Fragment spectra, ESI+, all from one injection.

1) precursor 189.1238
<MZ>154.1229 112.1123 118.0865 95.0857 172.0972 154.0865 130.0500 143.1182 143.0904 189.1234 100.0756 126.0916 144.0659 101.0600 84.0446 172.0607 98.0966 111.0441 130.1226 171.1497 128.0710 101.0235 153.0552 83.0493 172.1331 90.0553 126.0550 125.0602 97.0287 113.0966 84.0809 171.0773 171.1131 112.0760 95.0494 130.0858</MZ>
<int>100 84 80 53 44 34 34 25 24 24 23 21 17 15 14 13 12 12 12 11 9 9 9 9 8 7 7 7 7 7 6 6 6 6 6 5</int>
<label>"" "C7H14N+ loss of CH3NO3" "C5H12NO2+ loss of C3H5NO" "C7H11+ loss of CH6N2O3" "C8H14NO3+ loss of NH3" "C8H12NO2+ loss of H2O + NH3" "C5H8NO3+ loss of C3H9N" "C7H15N2O+ loss of CH2O2" "" "C8H17N2O3+ precursor" "C5H10NO+ loss of C3H7NO2" "C7H12NO+ loss of CH5NO2" "C6H10NO3+ loss of C2H7N" "C5H9O2+ loss of C3H8N2O" "C4H6NO+" "" "C6H12N+ loss of C2H5NO3" "C6H7O2+ loss of C2H10N2O" "C7H16NO+ loss of CHNO2" "" "C6H10NO2+ loss of C2H7NO" "C4H5O3+ loss of C4H12N2" "" "C5H7O+" "" "C3H8NO2+ loss of C5H9NO" "C6H8NO2+ loss of C2H9NO" "C7H9O2+ loss of CH8N2O" "C5H5O2+ loss of C3H12N2O" "C7H13O+ loss of CH4N2O2" "C5H10N+" "" "C8H15N2O2+ loss of H2O" "C6H10NO+ loss of C2H7NO2" "C6H7O+ loss of C2H10N2O2" "C6H12NO2+ loss of C2H5NO"</label>
Call: Ion C8H17N2O3+, likely [M+H]+ of C8H16N2O3; structure open. RT = 35 s

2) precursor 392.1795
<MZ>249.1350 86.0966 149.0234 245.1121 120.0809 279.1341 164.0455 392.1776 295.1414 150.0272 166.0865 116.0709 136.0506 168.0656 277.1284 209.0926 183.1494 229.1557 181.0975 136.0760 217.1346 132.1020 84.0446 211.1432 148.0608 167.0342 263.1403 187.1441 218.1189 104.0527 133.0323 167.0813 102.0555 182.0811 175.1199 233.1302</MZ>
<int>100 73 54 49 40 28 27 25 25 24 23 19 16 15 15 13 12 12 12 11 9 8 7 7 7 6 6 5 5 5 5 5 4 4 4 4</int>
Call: Ranked ion formulas (unconfirmed): C17H27N3NaO6+ (score 0.12, explains 100%). Low-mass fragments fit 148.0608 C5H10NO4+, 136.0760 C8H10NO+, 132.1020 C6H14NO2+, 120.0809 C8H10N+, 116.0709 C5H10NO2+, 86.0966 C5H12N+, 84.0446 C4H6NO+. RT = 128 s

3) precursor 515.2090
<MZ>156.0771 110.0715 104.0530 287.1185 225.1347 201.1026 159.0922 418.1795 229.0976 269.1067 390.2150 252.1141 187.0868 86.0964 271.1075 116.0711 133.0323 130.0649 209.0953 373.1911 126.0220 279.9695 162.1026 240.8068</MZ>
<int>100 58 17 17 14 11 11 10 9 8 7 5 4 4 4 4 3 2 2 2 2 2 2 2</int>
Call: Low-mass fragments fit 159.0922 C10H11N2+, 156.0771 C6H10N3O2+, 110.0715 C5H8N3+. RT = 138 s

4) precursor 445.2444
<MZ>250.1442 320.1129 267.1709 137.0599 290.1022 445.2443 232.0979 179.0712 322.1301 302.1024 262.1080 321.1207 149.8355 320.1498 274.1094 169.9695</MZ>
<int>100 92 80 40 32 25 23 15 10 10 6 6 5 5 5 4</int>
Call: Ranked ion formulas (unconfirmed): C23H33N4O5+ (score 0.22, explains 86%). RT = 160 s

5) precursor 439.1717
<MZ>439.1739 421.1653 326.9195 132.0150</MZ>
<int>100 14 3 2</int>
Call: Tentative composition C23H28NaO7+. A better scan would help confirm this. RT = 219 s

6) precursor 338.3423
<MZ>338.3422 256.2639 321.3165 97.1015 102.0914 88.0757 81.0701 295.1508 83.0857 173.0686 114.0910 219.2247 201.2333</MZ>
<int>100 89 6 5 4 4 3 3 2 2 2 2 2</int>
<label>"C22H44NO+ precursor" "C16H34NO+ loss of C6H10" "C22H41O+ loss of NH3" "C7H13+" "C5H12NO+" "C4H10NO+" "" "" "" "" "" "" ""</label>
Call: Ion C22H44NO+, likely [M+H]+ of C22H43NO; structure open. RT = 485 s.
Candidates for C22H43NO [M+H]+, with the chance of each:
N-cyclohexylhexadecanamide, CCCCCCCCCCCCCCCC(=O)NC1CCCCC1, p=0.11
none of these, p=0.89

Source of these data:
Organism: Mus musculus
Acquired on: Q Exactive
Material: feces
Study: IHCair BSH mouse fecal QE
Repository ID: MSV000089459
